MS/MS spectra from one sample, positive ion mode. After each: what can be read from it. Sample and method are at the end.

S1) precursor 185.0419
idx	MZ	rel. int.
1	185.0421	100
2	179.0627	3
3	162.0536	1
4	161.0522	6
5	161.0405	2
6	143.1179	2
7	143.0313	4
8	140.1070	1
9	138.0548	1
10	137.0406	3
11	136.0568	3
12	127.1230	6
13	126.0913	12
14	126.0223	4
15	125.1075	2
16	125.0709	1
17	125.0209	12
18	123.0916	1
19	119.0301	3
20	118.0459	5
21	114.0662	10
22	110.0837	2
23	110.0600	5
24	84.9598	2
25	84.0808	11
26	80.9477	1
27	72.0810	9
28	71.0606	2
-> Neutral losses: C2H2O to 143.0313, C2H4O2 to 125.0209. Small ions: 114.0662 C4H8N3O+. Retention 0.3 min.

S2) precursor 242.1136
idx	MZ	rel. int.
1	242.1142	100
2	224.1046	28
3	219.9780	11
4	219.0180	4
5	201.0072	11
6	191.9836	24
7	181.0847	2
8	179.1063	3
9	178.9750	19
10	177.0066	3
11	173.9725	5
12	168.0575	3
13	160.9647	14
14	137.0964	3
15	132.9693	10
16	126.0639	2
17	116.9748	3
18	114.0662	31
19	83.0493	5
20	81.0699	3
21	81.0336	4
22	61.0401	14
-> Small ions: 137.0964 C9H13O+, 114.0662 C4H8N3O+, 83.0493 C5H7O+, 81.0699 C6H9+, 81.0336 C5H5O+. Retention 0.2 min.

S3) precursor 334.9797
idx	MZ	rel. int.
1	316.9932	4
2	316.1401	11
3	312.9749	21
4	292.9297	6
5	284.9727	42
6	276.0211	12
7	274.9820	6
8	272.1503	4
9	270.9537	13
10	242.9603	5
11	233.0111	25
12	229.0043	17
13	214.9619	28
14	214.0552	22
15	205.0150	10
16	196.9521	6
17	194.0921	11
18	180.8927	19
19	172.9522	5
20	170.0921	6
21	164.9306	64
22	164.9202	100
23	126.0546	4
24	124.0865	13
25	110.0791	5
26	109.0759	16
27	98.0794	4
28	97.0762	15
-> Likely inorganic or metal-containing ion. This scan alone may not settle the call. Retention 0.2 min.

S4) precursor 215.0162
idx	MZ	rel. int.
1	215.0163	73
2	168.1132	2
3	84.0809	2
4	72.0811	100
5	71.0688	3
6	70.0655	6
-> Ion formula probably C6H8NaO7+. The call may need more than this one scan. Much of the strong signal is not assigned to this ion. Retention 0.3 min.

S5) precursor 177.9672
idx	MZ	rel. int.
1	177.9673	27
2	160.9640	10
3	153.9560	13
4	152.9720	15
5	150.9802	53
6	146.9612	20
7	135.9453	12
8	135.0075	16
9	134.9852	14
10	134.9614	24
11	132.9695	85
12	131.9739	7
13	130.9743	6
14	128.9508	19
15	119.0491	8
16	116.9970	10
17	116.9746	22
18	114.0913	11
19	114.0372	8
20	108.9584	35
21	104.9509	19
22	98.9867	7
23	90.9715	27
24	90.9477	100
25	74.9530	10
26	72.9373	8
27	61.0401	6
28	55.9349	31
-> Likely inorganic or metal-containing ion. Retention 0.2 min.

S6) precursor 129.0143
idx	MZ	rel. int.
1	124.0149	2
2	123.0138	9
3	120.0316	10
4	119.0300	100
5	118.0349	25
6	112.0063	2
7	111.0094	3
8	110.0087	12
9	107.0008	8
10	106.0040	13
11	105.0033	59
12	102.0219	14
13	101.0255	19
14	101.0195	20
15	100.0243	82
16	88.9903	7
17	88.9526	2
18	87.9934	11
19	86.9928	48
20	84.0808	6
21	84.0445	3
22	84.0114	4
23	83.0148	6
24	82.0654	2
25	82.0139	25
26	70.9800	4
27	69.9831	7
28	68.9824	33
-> Reads as magnesium adduct ion (MgC2H5N2O3+). Retention 0.2 min.

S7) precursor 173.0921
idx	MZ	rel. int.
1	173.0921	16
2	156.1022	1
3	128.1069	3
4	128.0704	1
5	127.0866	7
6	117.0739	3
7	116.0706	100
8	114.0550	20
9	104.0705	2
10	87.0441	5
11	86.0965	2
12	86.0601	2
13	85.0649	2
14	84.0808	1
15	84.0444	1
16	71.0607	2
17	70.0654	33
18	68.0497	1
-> Tentatively Glycyl-L-proline, NCC(=O)N1CCCC1C(=O)O or a related isomer (C7H12N2O3, [M+H]+). Class: Carboxylic acids and derivatives. Retention 0.3 min.
Peak formulas, by exact mass: 173.0921: C7H13N2O3+ (precursor); 127.0866: C6H11N2O+; 116.0706: C5H10NO2+; 114.0550: C5H8NO2+; 87.0441: C4H7O2+; 70.0654: C4H8N+
Chance of each structure for C7H12N2O3 [M+H]+: Glycyl-L-proline, NCC(=O)N1CCCC1C(=O)O, p=65%; something else, p=35%

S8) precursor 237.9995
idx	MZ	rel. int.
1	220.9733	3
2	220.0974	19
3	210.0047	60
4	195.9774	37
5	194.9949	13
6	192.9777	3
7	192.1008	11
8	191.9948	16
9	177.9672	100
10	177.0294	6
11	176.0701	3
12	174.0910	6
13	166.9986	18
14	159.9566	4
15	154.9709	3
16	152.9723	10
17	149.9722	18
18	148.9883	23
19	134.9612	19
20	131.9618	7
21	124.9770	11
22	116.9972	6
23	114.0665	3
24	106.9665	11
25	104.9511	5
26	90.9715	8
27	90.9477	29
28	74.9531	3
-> Likely inorganic or metal-containing ion. Retention 0.2 min.

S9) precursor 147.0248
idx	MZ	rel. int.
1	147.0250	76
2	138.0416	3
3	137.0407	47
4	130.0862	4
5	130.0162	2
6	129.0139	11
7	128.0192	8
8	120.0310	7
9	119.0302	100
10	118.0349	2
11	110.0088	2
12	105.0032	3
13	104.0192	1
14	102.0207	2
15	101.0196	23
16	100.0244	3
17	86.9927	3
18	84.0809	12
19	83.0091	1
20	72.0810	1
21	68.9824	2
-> Reads as magnesium adduct ion (MgC2H7N2O4+). Retention 0.2 min.

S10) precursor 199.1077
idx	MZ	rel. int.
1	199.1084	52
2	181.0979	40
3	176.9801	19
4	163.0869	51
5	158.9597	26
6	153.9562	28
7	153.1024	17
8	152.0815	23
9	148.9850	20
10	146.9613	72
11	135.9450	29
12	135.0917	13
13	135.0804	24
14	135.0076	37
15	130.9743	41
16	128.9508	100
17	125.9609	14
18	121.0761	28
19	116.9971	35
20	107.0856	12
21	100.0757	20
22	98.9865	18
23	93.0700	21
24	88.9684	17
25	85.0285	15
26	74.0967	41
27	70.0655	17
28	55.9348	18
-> Ion formula C9H15N2O3+; adduct and structure open. This scan alone may not settle the call. Much of the strong signal is not assigned to this ion. Retention 0.2 min.

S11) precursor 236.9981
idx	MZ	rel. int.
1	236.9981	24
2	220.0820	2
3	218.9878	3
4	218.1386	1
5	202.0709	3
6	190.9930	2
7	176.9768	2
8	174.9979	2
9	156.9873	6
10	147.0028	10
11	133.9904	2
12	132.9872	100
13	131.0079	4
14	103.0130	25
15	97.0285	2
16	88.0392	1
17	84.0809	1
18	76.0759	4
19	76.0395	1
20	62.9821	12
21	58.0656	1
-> Likely inorganic or metal-containing ion. This scan alone may not settle the call. Retention 0.3 min.

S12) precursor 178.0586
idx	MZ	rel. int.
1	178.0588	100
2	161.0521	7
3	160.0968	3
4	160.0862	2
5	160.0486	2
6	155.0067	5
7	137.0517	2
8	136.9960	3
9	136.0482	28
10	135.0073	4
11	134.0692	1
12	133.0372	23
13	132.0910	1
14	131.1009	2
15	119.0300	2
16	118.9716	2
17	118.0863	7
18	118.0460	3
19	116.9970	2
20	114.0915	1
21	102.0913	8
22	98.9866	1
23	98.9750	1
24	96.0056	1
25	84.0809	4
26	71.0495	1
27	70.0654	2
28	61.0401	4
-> [M+Na]+ of C6H9N3O2; probably histidine, NC(Cc1c[nH]cn1)C(=O)O or a near isomer. Retention 0.3 min.
Peak formulas, by exact mass: 178.0588: C6H9N3NaO2+ (precursor); 160.0486: C6H7N3NaO+; 136.0482: C4H7N3NaO+; 133.0372: C5H6N2NaO+; 70.0654: C4H8N+
Chance of each structure for C6H9N3O2 [M+Na]+: histidine, NC(Cc1c[nH]cn1)C(=O)O, p=47%; N-(6-oxo-4,5-dihydro-1H-pyridazin-5-yl)acetamide, CC(=O)NC1CC=NNC1=O, p=3%; something else, p=50%

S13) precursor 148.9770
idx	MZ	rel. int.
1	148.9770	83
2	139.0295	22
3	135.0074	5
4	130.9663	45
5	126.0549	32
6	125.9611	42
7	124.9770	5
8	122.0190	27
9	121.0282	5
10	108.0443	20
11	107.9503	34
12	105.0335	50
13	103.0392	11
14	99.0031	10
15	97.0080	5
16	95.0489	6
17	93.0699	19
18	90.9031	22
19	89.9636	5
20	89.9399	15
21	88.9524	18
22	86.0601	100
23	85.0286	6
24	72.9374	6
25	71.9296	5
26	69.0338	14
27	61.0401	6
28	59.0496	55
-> Reads as iron adduct ion (FeC2H7NO3+). This scan alone may not settle the call. Retention 0.2 min.

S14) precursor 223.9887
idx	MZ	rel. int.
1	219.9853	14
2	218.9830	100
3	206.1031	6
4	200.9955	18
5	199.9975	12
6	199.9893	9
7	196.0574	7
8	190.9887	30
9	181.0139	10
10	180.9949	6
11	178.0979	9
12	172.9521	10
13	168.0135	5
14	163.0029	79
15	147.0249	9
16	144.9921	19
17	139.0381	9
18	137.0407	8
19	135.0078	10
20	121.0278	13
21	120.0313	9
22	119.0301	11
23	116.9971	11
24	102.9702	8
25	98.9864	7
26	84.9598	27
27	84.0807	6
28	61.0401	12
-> Likely inorganic or metal-containing ion. This scan alone may not settle the call. Retention 0.2 min.

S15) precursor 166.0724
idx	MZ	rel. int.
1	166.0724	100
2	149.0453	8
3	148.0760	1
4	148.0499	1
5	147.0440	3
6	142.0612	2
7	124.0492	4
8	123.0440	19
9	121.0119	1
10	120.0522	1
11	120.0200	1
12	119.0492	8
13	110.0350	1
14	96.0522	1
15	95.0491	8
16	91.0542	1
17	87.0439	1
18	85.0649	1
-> Ion formula probably C6H8N5O+. Retention 0.4 min.

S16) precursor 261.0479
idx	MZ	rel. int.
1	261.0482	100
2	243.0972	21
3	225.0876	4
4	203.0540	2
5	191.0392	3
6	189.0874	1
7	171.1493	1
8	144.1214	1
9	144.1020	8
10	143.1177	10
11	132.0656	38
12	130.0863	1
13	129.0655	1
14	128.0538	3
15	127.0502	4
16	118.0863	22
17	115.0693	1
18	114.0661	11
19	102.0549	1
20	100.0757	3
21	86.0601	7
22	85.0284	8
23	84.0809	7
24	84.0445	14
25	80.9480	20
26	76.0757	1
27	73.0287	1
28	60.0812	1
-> Ion C7H14KN2O6+, likely [M+K]+ of C7H14N2O6; structure open. Class: Organooxygen compounds. Another ion of the same compound would help confirm this. Retention 0.3 min.
Peak formulas, by exact mass: 261.0482: C7H14KN2O6+ (precursor); 132.0656: C5H10NO3+; 127.0502: C5H7N2O2+; 118.0863: C5H12NO2+; 100.0757: C5H10NO+; 86.0601: C4H8NO+; 85.0284: C4H5O2+; 84.0809: C5H10N+; 84.0445: C4H6NO+

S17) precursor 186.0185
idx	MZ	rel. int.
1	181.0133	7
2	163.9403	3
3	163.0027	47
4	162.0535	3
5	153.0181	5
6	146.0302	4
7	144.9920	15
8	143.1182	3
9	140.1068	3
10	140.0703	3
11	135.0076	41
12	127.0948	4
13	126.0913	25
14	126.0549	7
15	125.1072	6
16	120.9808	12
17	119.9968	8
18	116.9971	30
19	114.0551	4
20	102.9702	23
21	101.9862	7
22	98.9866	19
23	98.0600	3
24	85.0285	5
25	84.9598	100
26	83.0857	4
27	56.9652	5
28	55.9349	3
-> Unknown. Retention 0.2 min.

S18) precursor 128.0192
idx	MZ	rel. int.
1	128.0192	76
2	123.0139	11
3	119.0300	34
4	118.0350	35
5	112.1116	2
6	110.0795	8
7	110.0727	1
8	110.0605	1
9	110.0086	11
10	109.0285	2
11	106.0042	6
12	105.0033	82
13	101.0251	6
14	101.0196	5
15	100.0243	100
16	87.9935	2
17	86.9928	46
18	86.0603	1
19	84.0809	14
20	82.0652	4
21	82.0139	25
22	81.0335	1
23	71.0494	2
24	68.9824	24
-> Reads as magnesium adduct ion (MgC3H6NO3+). Retention 0.2 min.

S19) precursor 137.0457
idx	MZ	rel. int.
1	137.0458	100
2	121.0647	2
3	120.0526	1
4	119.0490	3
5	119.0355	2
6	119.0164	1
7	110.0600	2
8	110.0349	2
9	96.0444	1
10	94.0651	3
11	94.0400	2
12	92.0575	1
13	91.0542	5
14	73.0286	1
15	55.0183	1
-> Ion C5H5N4O+, likely [M+H]+ of C5H4N4O; structure open. Retention 0.3 min.

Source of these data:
Sample origin: Homo sapiens
Acquired on: Q Exactive
Run details: material: urine; method: C18 RP-UHPLC, positive mode, Q Exactive
Project: IIN - Seed Urine Data
